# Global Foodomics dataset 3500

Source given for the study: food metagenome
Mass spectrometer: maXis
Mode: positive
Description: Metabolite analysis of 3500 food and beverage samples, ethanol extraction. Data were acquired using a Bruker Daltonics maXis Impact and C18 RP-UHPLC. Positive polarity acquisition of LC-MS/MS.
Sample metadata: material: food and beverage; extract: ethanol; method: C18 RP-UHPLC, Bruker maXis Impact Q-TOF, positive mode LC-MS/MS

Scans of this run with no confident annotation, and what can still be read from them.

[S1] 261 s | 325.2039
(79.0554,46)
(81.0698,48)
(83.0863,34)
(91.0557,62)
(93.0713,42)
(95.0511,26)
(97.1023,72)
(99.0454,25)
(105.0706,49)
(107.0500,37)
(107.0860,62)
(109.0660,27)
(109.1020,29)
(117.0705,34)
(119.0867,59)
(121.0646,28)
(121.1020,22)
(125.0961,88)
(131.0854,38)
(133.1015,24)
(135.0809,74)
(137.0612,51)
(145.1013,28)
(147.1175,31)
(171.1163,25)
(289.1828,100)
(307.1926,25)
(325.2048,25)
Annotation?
Losses from the precursor: H2O to 307.1926, 2 H2O to 289.1828. Fragments with one fitting formula: 147.1175 C11H15+, 145.1013 C11H13+, 135.0809 C9H11O+, 133.1015 C10H13+, 131.0854 C10H11+, 125.0961 C8H13O+, 121.0646 C8H9O+, 117.0705 C9H9+, 107.0860 C8H11+, 83.0863 C6H11+, 81.0698 C6H9+. Formula candidates: C15H33O5S+ 0.12. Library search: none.

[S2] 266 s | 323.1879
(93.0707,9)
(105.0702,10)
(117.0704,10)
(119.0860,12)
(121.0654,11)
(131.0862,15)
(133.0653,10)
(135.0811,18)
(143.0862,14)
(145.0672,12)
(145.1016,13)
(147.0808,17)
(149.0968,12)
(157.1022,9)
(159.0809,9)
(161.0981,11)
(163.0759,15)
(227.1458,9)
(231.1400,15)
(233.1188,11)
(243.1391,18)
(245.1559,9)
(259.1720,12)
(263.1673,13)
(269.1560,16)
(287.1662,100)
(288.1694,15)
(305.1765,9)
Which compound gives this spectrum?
Losses from the precursor: 2 H2O to 287.1662, 3 H2O to 269.1560, C2H4O2 to 263.1673, CH2O2 + H2O to 259.1720. Fragments with one fitting formula: 149.0968 C10H13O+, 145.1016 C11H13+, 143.0862 C11H11+, 135.0811 C9H11O+, 131.0862 C10H11+, 121.0654 C8H9O+, 119.0860 C9H11+, 117.0704 C9H9+, 105.0702 C8H9+. Formula candidates: C15H31O5S+ 0.11. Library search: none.

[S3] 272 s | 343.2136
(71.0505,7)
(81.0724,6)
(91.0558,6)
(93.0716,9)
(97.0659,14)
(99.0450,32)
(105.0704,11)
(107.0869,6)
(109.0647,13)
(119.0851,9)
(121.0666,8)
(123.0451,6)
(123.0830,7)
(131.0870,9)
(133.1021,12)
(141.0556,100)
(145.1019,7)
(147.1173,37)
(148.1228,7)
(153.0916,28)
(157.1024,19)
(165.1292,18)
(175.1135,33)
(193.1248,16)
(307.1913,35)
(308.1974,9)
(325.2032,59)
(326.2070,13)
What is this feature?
Losses from the precursor: H2O to 325.2032, 2 H2O to 307.1913. Fragments with one fitting formula: 153.0916 C9H13O2+, 147.1173 C11H15+, 119.0851 C9H11+, 109.0647 C7H9O+, 105.0704 C8H9+. No confident formula. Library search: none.

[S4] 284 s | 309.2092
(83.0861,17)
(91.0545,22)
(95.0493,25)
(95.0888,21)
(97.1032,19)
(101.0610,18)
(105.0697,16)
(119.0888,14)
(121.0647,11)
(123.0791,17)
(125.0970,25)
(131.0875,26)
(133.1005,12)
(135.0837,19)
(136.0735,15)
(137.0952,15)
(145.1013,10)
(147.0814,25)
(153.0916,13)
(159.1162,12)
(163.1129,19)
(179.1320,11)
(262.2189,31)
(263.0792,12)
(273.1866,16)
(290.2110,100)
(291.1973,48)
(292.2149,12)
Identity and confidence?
Losses from the precursor: H2O to 291.1973. Fragments with one fitting formula: 159.1162 C12H15+, 145.1013 C11H13+, 133.1005 C10H13+, 105.0697 C8H9+, 95.0493 C6H7O+, 91.0545 C7H7+, 83.0861 C6H11+. Possible markers: 91.0545 (benzyl or tropylium). No confident formula. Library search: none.

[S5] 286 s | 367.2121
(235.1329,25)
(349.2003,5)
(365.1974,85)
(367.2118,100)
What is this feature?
Best ion formula, uncertain: C20H31O6+. Another ion of the same compound would help confirm this.

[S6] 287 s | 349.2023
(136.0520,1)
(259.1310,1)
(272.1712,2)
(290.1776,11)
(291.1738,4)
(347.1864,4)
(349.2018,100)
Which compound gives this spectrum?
Formula candidates: C21H25N4O+ 0.47. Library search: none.

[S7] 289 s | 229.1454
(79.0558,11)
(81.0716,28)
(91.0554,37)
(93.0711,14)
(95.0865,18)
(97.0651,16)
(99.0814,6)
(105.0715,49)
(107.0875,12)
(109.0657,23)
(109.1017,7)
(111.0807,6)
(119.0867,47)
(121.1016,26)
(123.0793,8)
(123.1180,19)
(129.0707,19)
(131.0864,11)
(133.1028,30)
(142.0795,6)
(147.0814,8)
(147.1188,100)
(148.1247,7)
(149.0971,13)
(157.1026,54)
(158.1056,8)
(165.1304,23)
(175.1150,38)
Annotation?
Losses from the precursor: CH2O2 + H2O to 165.1304. Fragments with one fitting formula: 121.1016 C9H13+, 111.0807 C7H11O+, 109.1017 C8H13+, 97.0651 C6H9O+. No confident formula. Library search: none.

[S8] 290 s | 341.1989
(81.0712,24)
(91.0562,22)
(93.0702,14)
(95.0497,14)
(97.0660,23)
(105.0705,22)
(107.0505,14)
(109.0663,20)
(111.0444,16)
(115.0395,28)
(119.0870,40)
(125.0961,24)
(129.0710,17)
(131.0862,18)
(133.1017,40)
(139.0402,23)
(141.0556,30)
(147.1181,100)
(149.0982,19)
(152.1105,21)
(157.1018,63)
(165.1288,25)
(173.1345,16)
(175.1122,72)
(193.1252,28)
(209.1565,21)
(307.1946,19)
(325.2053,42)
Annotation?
Losses from the precursor: C5H8O4 to 209.1565. Fragments with one fitting formula: 157.1018 C12H13+, 133.1017 C10H13+, 131.0862 C10H11+, 125.0961 C8H13O+, 115.0395 C5H7O3+, 111.0444 C6H7O2+, 105.0705 C8H9+, 95.0497 C6H7O+, 93.0702 C7H9+. No confident formula. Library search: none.

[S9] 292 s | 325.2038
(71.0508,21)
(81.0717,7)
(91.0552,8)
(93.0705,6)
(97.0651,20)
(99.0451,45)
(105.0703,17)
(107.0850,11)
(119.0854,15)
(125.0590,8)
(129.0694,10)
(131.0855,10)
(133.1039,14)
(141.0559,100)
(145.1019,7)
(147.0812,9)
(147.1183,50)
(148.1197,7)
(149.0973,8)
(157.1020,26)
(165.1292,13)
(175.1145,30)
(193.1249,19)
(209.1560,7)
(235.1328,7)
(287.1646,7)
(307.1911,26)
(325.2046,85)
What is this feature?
Fragments with one fitting formula: 145.1019 C11H13+, 131.0855 C10H11+, 119.0854 C9H11+, 107.0850 C8H11+, 105.0703 C8H9+, 97.0651 C6H9O+, 93.0705 C7H9+. No confident formula. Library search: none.

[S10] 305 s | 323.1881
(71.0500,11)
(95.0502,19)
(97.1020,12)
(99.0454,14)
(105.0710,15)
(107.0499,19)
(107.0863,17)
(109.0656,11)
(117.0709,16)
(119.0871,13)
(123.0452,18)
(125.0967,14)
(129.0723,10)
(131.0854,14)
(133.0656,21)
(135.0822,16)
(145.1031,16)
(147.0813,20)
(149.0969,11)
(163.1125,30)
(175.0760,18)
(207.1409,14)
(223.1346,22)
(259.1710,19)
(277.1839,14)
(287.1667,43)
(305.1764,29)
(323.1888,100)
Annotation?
Losses from the precursor: H2O to 305.1764, 2 H2O to 287.1667, CH2O2 + H2O to 259.1710. Fragments with one fitting formula: 131.0854 C10H11+, 125.0967 C8H13O+. Formula candidates: C17H28N2O2P+ 0.10. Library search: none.

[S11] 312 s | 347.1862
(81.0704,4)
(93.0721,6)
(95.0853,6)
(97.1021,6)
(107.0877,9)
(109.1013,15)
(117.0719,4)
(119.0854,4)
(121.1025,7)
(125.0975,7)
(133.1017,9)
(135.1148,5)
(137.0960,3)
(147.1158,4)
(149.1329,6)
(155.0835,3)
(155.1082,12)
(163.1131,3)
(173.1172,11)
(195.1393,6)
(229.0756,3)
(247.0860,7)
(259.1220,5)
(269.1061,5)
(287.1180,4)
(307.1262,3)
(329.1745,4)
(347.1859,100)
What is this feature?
Losses from the precursor: H2O to 329.1745. Fragments with one fitting formula: 173.1172 C9H17O3+, 149.1329 C11H17+, 137.0960 C9H13O+, 133.1017 C10H13+, 119.0854 C9H11+, 109.1013 C8H13+, 95.0853 C7H11+, 81.0704 C6H9+. No confident formula. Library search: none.

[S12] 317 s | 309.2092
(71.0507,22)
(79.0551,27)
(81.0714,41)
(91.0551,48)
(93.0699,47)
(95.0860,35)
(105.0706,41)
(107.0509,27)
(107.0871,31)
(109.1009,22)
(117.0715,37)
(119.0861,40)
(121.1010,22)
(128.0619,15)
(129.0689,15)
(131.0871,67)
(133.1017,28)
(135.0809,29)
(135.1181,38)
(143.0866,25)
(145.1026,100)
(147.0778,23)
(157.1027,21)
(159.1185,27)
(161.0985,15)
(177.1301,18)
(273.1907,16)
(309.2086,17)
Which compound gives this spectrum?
Fragments with one fitting formula: 133.1017 C10H13+, 121.1010 C9H13+, 119.0861 C9H11+, 109.1009 C8H13+, 95.0860 C7H11+, 93.0699 C7H9+. No confident formula. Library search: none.

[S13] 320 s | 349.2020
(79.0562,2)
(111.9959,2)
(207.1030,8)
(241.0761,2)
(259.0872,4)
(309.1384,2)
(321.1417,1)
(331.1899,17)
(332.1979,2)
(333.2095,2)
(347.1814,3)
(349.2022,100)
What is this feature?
Best ion formula, uncertain: C21H25N4O+. A better scan would help confirm this.

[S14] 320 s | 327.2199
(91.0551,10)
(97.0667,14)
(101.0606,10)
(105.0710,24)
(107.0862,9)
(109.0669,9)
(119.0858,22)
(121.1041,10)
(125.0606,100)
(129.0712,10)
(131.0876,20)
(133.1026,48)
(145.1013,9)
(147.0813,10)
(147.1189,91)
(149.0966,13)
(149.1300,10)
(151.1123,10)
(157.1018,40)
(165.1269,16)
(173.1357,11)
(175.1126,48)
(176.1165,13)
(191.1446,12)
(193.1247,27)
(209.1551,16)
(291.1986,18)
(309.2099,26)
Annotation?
Losses from the precursor: H2O to 309.2099, 2 H2O to 291.1986. Fragments with one fitting formula: 151.1123 C10H15O+, 149.0966 C10H13O+, 119.0858 C9H11+, 107.0862 C8H11+. No confident formula. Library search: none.

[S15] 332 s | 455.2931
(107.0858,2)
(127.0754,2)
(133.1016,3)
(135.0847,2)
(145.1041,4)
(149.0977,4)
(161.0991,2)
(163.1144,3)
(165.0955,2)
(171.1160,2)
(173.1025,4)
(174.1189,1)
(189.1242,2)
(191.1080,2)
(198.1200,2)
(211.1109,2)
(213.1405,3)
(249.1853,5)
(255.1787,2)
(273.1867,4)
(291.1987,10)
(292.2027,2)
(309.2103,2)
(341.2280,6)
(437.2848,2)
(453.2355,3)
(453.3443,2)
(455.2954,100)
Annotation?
Fragments with one fitting formula: 173.1025 C6H13N4O2+, 171.1160 C13H15+, 133.1016 C10H13+, 127.0754 C7H11O2+, 107.0858 C8H11+. No confident formula. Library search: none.

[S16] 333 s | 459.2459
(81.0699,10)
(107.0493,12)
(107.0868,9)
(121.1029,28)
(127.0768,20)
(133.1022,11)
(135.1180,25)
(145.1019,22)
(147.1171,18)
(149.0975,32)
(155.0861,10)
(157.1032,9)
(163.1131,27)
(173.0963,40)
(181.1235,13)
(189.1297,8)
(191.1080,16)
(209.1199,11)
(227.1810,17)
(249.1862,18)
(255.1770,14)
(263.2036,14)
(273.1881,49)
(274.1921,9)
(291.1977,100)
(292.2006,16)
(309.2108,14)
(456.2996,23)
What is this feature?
Fragments with one fitting formula: 155.0861 C12H11+, 147.1171 C11H15+, 145.1019 C11H13+, 107.0493 C7H7O+, 81.0699 C6H9+. No confident formula. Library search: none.

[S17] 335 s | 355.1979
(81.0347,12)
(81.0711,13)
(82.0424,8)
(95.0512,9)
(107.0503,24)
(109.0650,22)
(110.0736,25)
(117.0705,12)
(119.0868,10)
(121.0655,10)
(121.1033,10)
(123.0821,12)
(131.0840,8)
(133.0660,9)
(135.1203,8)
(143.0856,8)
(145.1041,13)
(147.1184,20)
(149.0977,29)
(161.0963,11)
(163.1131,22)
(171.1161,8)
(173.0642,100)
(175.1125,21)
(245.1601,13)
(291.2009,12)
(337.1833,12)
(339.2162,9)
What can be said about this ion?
Fragments with one fitting formula: 171.1161 C13H15+, 143.0856 C11H11+, 117.0705 C9H9+, 109.0650 C7H9O+. No confident formula. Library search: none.

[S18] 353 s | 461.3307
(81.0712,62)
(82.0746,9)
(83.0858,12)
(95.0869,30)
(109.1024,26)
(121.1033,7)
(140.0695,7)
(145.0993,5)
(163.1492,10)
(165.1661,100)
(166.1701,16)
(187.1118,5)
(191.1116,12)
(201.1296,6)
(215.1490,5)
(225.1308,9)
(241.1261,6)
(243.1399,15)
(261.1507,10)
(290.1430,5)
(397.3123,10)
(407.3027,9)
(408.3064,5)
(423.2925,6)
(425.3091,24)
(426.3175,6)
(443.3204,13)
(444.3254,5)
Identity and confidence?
Losses from the precursor: H2O to 443.3204, 2 H2O to 425.3091. Fragments with one fitting formula: 83.0858 C6H11+. No confident formula. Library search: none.

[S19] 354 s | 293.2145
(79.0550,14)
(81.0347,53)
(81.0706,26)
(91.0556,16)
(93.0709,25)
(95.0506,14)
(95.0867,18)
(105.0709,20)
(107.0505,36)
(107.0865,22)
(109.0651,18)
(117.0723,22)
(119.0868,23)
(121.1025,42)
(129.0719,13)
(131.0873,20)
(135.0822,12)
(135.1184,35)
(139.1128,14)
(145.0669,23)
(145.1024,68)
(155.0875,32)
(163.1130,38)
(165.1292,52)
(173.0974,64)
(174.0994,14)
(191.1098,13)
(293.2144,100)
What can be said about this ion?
No confident formula. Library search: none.
